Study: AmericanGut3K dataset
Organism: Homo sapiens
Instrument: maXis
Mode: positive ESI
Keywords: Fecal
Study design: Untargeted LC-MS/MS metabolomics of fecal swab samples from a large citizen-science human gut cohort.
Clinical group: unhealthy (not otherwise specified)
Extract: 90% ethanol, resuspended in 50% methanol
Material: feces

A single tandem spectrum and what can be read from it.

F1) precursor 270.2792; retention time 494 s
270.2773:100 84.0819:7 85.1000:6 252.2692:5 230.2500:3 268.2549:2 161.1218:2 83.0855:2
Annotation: C17H36NO+; most likely C17H35NO as [M+H]+. No structure assigned.
